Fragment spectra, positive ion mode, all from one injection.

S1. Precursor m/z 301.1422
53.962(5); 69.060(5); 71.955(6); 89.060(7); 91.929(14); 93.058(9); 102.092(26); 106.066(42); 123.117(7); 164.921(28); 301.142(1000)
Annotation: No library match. No confident formula. Small ions: 106.066 C7H8N+, 89.060 C4H9O2+. Possible markers: 89.060 (polyethylene glycol unit). RT 6.1 min.

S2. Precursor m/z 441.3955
57.071(231) = C4H9+; 59.061(1000); 71.086(291) = C5H11+; 85.102(134) = C6H13+; 88.113(34); 91.927(49); 91.934(133); 101.060(251) = C5H9O2+; 111.045(221) = C6H7O2+; 129.055(251) = C6H9O3+; 147.065(181) = C6H11O4+; 311.258(50) = C19H35O3+
Annotation: Ion C27H53O4+, likely [M+H]+ of C27H52O4; structure open. RT 6.1 min.
Ranked candidates for C27H52O4 [M+H]+: 0.14 CCCCCCCCCCCCCOC(=O)CCCCC(=O)OCCCCCCCC (in silico); 0.86 something else

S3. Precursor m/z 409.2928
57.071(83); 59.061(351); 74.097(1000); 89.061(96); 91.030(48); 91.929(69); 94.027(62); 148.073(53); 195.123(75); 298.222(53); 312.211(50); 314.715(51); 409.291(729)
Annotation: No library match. No confident formula. Small ions: 89.061 C4H9O2+, 74.097 C4H12N+, 59.061 C2H7N2+, 57.071 C4H9+. RT 6.1 min.

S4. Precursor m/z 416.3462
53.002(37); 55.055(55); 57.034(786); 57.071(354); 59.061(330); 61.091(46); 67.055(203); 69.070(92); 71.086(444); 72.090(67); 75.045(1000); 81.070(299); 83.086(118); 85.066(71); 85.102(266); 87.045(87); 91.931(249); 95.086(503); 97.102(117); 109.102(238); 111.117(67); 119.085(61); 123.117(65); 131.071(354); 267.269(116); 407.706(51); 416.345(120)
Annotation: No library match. No confident formula. Small ions: 111.117 C8H15+, 97.102 C7H13+, 95.086 C7H11+, 87.045 C4H7O2+, 85.102 C6H13+, 83.086 C6H11+, 81.070 C6H9+, 75.045 C3H7O2+, 71.086 C5H11+, 69.070 C5H9+, 67.055 C5H7+, 59.061 C2H7N2+, 57.071 C4H9+, 57.034 C3H5O+, 55.055 C4H7+. RT 6.1 min.

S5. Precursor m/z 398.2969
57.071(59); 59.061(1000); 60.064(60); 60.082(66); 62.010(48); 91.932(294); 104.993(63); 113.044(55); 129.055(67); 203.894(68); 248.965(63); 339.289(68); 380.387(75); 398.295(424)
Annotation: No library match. No confident formula. Small ions: 60.082 C3H10N+, 59.061 C2H7N2+, 57.071 C4H9+. RT 6.1 min.

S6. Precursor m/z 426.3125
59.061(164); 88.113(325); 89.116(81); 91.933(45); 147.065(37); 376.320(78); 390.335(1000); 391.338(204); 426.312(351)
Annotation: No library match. No confident formula. Small ions: 88.113 C5H14N+, 59.061 C2H7N2+. RT 6.1 min.

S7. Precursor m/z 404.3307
55.055(104) = C4H7+; 57.071(127) = C4H9+; 67.055(240) = C5H7+; 69.071(362) = C5H9+; 71.086(103) = C5H11+; 81.071(438) = C6H9+; 83.086(371) = C6H11+; 91.931(67); 93.070(90) = C7H9+; 95.086(448) = C7H11+; 97.102(278) = C7H13+; 100.076(90) = C5H10NO+; 105.071(75) = C8H9+; 107.086(96) = C8H11+; 109.102(267) = C8H13+; 111.081(58) = C7H11O+; 111.117(93) = C8H15+; 114.092(66) = C6H12NO+; 119.086(67) = C9H11+; 121.102(124) = C9H13+; 123.118(118) = C9H15+; 129.018(166); 133.102(109) = C10H13+; 135.117(133) = C10H15+; 137.133(84) = C10H17+; 149.133(59) = C11H17+; 157.013(57); 161.133(78) = C12H17+; 185.081(64); 301.290(142); 319.300(384); 320.304(56); 336.327(1000) = C22H42NO+ loss of CH5ClO; 337.331(166); 368.353(743) = C23H46NO2+ loss of HCl; 369.357(123)
Annotation: Best ion formula, uncertain: C23H47ClNO2+. RT 6.1 min.

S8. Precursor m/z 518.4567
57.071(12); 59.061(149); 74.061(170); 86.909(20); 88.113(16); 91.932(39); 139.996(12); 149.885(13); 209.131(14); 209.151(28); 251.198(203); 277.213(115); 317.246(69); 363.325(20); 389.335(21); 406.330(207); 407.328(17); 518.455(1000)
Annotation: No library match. No confident formula. Small ions: 88.113 C5H14N+, 74.061 C3H8NO+, 59.061 C2H7N2+, 57.071 C4H9+. RT 6.1 min.

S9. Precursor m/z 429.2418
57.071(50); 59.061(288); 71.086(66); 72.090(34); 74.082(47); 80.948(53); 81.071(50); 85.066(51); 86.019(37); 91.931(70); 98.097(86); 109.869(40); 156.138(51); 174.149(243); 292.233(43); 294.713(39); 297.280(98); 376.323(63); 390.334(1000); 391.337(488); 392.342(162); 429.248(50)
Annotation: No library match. No confident formula. Small ions: 98.097 C6H12N+, 71.086 C5H11+, 59.061 C2H7N2+, 57.071 C4H9+. RT 6.1 min.

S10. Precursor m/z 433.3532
57.034(470) = C3H5O+; 57.071(601) = C4H9+; 59.050(33); 59.061(226); 67.055(163) = C5H7+; 69.071(75) = C5H9+; 71.086(594) = C5H11+; 75.045(713) = C3H7O2+; 81.071(248) = C6H9+; 83.086(179) = C6H11+; 85.102(412) = C6H13+; 89.061(64); 91.931(31); 95.086(421) = C7H11+; 96.089(32); 97.102(168) = C7H13+; 109.102(201) = C8H13+; 111.118(102) = C8H15+; 123.118(78) = C9H15+; 131.071(299) = C6H11O3+; 149.025(34); 249.211(34); 267.269(233) = C18H35O+; 341.305(941) = C21H41O3+ loss of C3H8O3; 342.310(228); 415.342(1000) = C24H47O5+ loss of H2O; 416.344(169)
Annotation: [M+H]+ of C24H48O6; a weak lead is 3-(2,3-Dihydroxypropoxy)-2-hydroxypropyl stearate, CCCCCCCCCCCCCCCCCC(=O)OCC(O)COCC(O)CO or something close to it. RT 6.2 min.
Ranked candidates for C24H48O6 [M+H]+: 0.58 3-(2,3-Dihydroxypropoxy)-2-hydroxypropyl stearate, CCCCCCCCCCCCCCCCCC(=O)OCC(O)COCC(O)CO; 0.07 [2-(2,3-dihydroxypropoxy)-3-hydroxypropyl] octadecanoate, CCCCCCCCCCCCCCCCCC(=O)OCC(CO)OCC(O)CO; 0.06 CCCCCCCCCCCCCCCCCC(=O)OC(CO)COCC(O)CO; 0.03 CC(C)CCCCCCCCCCCCCCC(=O)OCC(O)COCC(O)CO; 0.26 something else

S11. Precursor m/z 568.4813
57.071(221) = C4H9+; 58.089(39); 59.061(1000); 67.055(52) = C5H7+; 71.086(275) = C5H11+; 73.029(239) = C3H5O2+; 85.102(116) = C6H13+; 88.113(84); 89.060(900); 91.930(70); 102.128(57); 103.855(43); 133.087(369); 167.851(50); 177.113(84); 327.199(102); 328.109(52); 331.937(49); 332.800(46); 335.197(49); 361.871(53); 521.920(55); 551.454(378) = C30H63O8+ loss of NH3
Annotation: Best ion formula, uncertain: C30H66NO8+. RT 6.2 min.

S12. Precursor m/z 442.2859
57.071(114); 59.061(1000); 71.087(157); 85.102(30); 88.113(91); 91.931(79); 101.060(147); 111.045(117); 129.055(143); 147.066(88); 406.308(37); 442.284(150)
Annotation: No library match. No confident formula. Small ions: 88.113 C5H14N+, 71.087 C5H11+, 59.061 C2H7N2+, 57.071 C4H9+. RT 6.2 min.

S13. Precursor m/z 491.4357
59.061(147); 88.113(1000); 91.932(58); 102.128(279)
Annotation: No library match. Ranked ion formulas (unconfirmed): C34H55N2+, score 0.73. Assuming C34H55N2+: assigned ions: 102.128 C6H16N+, 88.113 C5H14N+, 59.061 C2H7N2+. RT 6.2 min.

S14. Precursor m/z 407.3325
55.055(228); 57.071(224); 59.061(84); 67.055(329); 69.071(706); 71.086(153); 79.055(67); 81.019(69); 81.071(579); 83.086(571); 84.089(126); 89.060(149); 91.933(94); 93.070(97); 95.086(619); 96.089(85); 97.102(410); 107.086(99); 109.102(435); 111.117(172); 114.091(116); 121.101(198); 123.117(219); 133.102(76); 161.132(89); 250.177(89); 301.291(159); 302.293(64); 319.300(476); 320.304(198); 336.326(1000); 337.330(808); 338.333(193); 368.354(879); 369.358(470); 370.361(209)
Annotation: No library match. No confident formula. Small ions: 111.117 C8H15+, 109.102 C8H13+, 107.086 C8H11+, 97.102 C7H13+, 95.086 C7H11+, 93.070 C7H9+, 89.060 C4H9O2+, 83.086 C6H11+, 81.071 C6H9+, 79.055 C6H7+, 71.086 C5H11+, 69.071 C5H9+, 67.055 C5H7+, 59.061 C2H7N2+, 57.071 C4H9+, 55.055 C4H7+. RT 6.2 min.

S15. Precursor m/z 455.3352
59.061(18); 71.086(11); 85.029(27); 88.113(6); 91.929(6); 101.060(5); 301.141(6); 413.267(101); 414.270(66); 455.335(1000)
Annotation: Best ion formula, uncertain: C24H48NaO6+. This ion alone may not settle the call. RT 6.2 min.

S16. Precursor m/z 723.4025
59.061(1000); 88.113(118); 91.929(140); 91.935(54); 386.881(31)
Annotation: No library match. No confident formula. Small ions: 88.113 C5H14N+, 59.061 C2H7N2+. RT 6.2 min.

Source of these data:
Sample origin: Homo sapiens
MS platform: Q-Exactive
Preparation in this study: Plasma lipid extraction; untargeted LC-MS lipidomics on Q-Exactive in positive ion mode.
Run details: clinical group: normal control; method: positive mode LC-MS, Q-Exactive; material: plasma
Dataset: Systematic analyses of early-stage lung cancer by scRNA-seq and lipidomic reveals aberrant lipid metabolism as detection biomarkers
